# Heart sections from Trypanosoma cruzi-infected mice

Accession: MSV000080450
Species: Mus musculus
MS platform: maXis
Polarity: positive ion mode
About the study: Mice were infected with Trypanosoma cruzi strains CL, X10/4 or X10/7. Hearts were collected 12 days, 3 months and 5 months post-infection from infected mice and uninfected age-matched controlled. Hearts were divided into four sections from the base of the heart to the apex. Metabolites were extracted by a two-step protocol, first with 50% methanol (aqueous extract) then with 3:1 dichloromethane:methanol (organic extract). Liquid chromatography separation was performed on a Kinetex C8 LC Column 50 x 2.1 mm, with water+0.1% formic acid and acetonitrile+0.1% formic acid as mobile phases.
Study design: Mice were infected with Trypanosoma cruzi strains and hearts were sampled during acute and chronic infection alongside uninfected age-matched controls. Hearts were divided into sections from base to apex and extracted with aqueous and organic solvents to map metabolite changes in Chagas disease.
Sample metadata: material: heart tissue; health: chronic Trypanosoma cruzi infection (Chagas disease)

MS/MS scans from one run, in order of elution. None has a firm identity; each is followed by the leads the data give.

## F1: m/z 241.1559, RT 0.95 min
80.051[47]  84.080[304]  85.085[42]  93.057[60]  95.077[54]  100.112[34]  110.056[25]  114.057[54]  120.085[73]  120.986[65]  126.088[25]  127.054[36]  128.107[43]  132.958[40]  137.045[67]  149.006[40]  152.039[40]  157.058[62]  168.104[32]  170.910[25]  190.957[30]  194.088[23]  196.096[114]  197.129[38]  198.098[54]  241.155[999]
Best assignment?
Likely formula C12H20N2O3 ([M+H]+, ion C12H21N2O3+). This scan alone may not settle the call. Estimated probability 0.74.
Annotated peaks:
  80.051 C5H6N+
  84.080 C5H10N+
  100.112 C6H14N+
  114.057 C5H8NO2+
  127.054 C10H7+
  128.107 C7H14NO+
  196.096 C10H14NO3+ (loss of C2H7N)
  197.129 C10H17N2O2+ (loss of C2H4O)
  241.155 precursor

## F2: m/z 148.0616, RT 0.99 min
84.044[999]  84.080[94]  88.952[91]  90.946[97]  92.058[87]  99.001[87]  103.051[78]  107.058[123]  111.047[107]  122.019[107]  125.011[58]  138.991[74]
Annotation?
[M+H]+ of C5H9NO4; best candidate, uncertain: glutamic acid, NC(CCC(=O)O)C(=O)O. Likely class: Carboxylic acids and derivatives. This scan alone may not settle the call. Estimated probability 0.61.
Possible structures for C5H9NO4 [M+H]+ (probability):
  glutamic acid, NC(CCC(=O)O)C(=O)O 61%
  4-amino-4-(dioxiran-3-yl)butanoic acid, NC(CCC(=O)O)C1OO1 3%
  other 36%
Annotated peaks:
  84.044 C4H6NO+ (loss of CH2O2 + H2O)

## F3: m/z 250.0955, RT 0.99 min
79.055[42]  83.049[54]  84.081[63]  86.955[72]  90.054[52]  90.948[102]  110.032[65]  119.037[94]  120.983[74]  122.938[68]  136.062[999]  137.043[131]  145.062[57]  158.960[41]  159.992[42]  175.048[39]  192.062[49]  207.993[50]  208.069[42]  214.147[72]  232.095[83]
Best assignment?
Likely formula C10H11N5O3 ([M+H]+, ion C10H12N5O3+). This scan alone may not settle the call. Estimated probability 0.75.
Possible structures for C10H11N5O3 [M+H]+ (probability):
  Nc1ncnc2c1ncn2C1OC(CO)C2OC21 12%
  2-(6-aminopurin-9-yl)-5-methylideneoxolane-3,4-diol, C=C1OC(n2cnc3c(N)ncnc32)C(O)C1O 4%
  other 84%
Annotated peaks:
  79.055 C6H7+
  83.049 C5H7O+
  90.054 C3H8NO2+
  136.062 C5H6N5+
  145.062 C5H9N2O3+

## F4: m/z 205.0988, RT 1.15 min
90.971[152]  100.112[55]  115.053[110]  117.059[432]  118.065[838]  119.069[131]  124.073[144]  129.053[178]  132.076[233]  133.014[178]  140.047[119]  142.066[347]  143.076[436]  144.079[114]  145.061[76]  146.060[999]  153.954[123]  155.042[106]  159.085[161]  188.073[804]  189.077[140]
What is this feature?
Likely formula C11H12N2O2 ([M+H]+, ion C11H13N2O2+).

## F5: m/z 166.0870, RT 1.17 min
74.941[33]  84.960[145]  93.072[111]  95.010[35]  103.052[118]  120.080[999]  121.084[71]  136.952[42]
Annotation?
Likely Phenylalanine, NC(Cc1ccccc1)C(=O)O (C9H11NO2, [M+H]+). This scan alone may not settle the call. Estimated probability 0.79.
Possible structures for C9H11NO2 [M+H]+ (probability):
  Phenylalanine, NC(Cc1ccccc1)C(=O)O 79%
  other 21%
Annotated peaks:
  120.080 C8H10N+ phenylalanine immonium

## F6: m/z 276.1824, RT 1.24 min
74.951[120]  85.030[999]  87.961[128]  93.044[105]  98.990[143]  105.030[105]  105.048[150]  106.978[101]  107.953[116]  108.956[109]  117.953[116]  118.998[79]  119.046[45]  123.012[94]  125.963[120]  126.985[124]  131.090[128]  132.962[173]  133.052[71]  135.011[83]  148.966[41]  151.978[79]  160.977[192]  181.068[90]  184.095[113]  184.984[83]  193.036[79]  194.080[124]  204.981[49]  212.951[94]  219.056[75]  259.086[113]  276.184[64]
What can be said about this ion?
Tentative composition C13H26NO5+. This scan alone may not settle the call. Much of the strong signal is not assigned to this ion.

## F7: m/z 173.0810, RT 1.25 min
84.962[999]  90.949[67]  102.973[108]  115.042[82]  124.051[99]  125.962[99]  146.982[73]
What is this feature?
Likely inorganic or metal-containing ion. Estimated probability 0.80.

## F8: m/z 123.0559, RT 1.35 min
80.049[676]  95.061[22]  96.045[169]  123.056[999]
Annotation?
Likely Nicotinamide, NC(=O)c1cccnc1 (C6H6N2O, [M+H]+). Likely class: Pyridines and derivatives. Estimated probability 0.88.
Possible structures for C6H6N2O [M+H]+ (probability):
  Nicotinamide, NC(=O)c1cccnc1 88%
  other 12%
Annotated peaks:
  80.049 C5H6N+ (loss of HNCO)
  96.045 C5H6NO+ (loss of HCN)
  123.056 precursor
